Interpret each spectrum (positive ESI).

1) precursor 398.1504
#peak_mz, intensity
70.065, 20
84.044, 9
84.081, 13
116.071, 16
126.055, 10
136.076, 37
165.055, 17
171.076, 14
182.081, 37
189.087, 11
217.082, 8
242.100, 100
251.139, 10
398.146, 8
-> By mass alone: 171.076 C7H11N2O3+, 116.071 C5H10NO2+, 84.081 C5H10N+, 84.044 C4H6NO+, 70.065 C4H8N+. Formula: undetermined. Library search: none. Retention time: 0.6 min.

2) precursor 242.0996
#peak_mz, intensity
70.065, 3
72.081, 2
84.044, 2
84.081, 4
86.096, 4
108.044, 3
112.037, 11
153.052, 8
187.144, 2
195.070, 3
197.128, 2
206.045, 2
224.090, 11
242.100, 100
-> Tentatively pantothenic acid, CC(C)(CO)C(O)C(=O)NCCC(=O)O (C9H17NO5, [M+Na]+). (p = 0.56). Retention time: 0.6 min.
Chance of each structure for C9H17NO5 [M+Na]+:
  pantothenic acid, CC(C)(CO)C(O)C(=O)NCCC(=O)O: 0.56
  2-[(2,4-dihydroxy-3,3-dimethylbutanoyl)amino]propanoic acid, CC(NC(=O)C(O)C(C)(C)CO)C(=O)O: 0.05
  something else: 0.39
Fragment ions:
  m/z 70.065 C4H8N+
  m/z 72.081 C4H10N+
  m/z 84.044 C4H6NO+
  m/z 84.081 C5H10N+
  m/z 86.096 C5H12N+
  m/z 108.044 C6H6NO+
  m/z 112.037 C3H7NNaO2+
  m/z 153.052 C6H10NaO3+ (C3H7NO2 lost)
  m/z 224.090 C9H15NNaO4+ (H2O lost)
  m/z 242.100 precursor

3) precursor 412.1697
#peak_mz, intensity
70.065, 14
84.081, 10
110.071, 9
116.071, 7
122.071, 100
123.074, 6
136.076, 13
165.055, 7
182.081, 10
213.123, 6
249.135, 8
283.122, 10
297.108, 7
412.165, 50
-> By mass alone: 122.071 C6H8N3+, 116.071 C5H10NO2+, 84.081 C5H10N+, 70.065 C4H8N+. Formula: undetermined. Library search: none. Retention time: 0.6 min.

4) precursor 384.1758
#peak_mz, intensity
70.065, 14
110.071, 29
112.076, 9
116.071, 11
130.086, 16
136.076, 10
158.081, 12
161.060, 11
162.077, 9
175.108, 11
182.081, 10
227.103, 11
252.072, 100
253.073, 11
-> Composition C17H26N3O7+; not identified further. (p = 0.92). Retention time: 0.6 min.
Fragment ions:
  m/z 70.065 C4H8N+
  m/z 110.071 C5H8N3+
  m/z 116.071 C5H10NO2+
  m/z 130.086 C6H12NO2+
  m/z 136.076 C8H10NO+
  m/z 158.081 C7H12NO3+
  m/z 161.060 C10H9O2+
  m/z 175.108 C7H15N2O3+
  m/z 182.081 C9H12NO3+
  m/z 227.103 C10H15N2O4+
  m/z 253.073 C15H11NO3+•

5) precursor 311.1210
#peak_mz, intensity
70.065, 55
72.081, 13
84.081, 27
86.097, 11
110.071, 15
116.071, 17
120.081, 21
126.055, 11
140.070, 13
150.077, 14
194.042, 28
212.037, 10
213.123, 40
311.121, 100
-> Tentative composition C12H20N2NaO6+. Another ion of the same compound would help confirm this. (p = 0.83). Retention time: 0.7 min.
Fragment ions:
  m/z 70.065 C4H8N+
  m/z 72.081 C4H10N+
  m/z 84.081 C5H10N+
  m/z 86.097 C5H12N+
  m/z 116.071 C5H10NO2+
  m/z 120.081 C8H10N+
  m/z 126.055 C6H8NO2+
  m/z 194.042 C7H9NNaO4+
  m/z 213.123 C10H17N2O3+ (C2H3NaO3 lost)
  m/z 311.121 precursor

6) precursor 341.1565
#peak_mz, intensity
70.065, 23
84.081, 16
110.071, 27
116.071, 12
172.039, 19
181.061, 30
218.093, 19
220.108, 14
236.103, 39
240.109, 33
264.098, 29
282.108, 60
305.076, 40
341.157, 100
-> By mass alone: 116.071 C5H10NO2+, 110.071 C5H8N3+, 84.081 C5H10N+, 70.065 C4H8N+. Formula: undetermined. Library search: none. Retention time: 0.7 min.

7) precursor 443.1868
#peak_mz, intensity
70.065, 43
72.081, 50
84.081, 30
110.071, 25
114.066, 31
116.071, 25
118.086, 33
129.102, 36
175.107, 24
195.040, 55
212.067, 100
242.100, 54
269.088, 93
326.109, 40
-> Likely formula C17H26N6O8 ([M+H]+, ion C17H27N6O8+). (p = 0.88). Retention time: 0.7 min.
Fragment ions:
  m/z 70.065 C4H8N+
  m/z 72.081 C4H10N+
  m/z 84.081 C5H10N+
  m/z 110.071 C5H8N3+
  m/z 114.066 C4H8N3O+
  m/z 116.071 C5H10NO2+
  m/z 118.086 C5H12NO2+
  m/z 129.102 C6H13N2O+
  m/z 175.107 C7H15N2O3+
  m/z 195.040 C8H7N2O4+
  m/z 212.067 C8H10N3O4+
  m/z 269.088 C10H13N4O5+
  m/z 326.109 C12H16N5O6+

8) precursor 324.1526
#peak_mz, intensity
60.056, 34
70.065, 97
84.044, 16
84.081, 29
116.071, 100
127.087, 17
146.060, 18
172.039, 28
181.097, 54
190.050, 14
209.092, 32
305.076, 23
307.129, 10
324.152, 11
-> Likely formula C15H21N3O5 ([M+H]+, ion C15H22N3O5+). (p = 0.89). Retention time: 0.7 min.
Chance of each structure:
  O=C1CCC(C(=O)N2CCCC2C(=O)N2CCCC2C(=O)O)N1 as [M+H]+ (in silico): 0.23
  Glu-Pro-Pro, NC(CCC(=O)O)C(=O)N1CCCC1C(=O)N1CCCC1C(=O)O as [M+H-H2O]+: 0.05
  something else: 0.72
Fragment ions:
  m/z 70.065 C4H8N+
  m/z 84.044 C4H6NO+
  m/z 84.081 C5H10N+
  m/z 116.071 C5H10NO2+
  m/z 127.087 C6H11N2O+
  m/z 146.060 C9H8NO+
  m/z 172.039 C10H6NO2+
  m/z 181.097 C9H13N2O2+
  m/z 190.050 C10H8NO3+
  m/z 209.092 C10H13N2O3+
  m/z 307.129 C15H19N2O5+ (NH3 lost)
  m/z 324.152 precursor

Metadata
Source: Mus musculus
MS platform: Q Exactive
Study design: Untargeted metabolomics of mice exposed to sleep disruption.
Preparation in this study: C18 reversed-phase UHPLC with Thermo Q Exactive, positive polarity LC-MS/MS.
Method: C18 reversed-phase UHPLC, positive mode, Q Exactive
Strain: C57BL/6N
Treatment: sleep disruption (group not specified)
Project: ONR MouseStudy
